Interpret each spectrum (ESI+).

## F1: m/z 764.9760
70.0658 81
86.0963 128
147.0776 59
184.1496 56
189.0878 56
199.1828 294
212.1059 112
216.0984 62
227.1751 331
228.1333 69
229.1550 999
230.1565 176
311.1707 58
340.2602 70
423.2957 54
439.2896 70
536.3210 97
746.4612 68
Low-mass fragments fit 86.0963 C5H12N+. No formula scored well. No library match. Eluted at 4.1 min.

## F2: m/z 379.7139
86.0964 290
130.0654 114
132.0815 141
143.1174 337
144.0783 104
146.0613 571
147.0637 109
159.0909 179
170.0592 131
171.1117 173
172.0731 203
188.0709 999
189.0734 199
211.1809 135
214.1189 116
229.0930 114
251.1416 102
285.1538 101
Low-mass fragments fit 130.0654 C9H8N+, 86.0964 C5H12N+. Commonly read as 86.0964 (leucine or isoleucine immonium), though other structures fit. No formula scored well. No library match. Eluted at 4.1 min.

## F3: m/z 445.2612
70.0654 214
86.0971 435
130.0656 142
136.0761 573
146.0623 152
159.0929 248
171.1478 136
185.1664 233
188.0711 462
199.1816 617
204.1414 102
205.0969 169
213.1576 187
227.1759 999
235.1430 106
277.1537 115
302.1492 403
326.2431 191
Low-mass fragments fit 136.0761 C8H10NO+, 130.0656 C9H8N+, 70.0654 C4H8N+. Commonly read as 136.0761 (tyrosine immonium), 70.0654 (proline immonium), though other structures fit. No formula scored well. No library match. Eluted at 4.5 min.

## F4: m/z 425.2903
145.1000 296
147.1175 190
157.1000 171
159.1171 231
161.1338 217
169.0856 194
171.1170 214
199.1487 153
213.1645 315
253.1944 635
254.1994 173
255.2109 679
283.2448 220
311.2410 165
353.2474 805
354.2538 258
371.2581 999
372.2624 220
The ion is C24H41O6+. A better scan would help confirm this. Eluted at 4.6 min.

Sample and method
Organism or sample type: Acinonyx jubatus
Mass spectrometer: maXis
Method: C18 UHPLC, maXis Q-TOF, positive mode
Extract: 50% methanol
Treatment: beef-only diet
Material: feces
Project: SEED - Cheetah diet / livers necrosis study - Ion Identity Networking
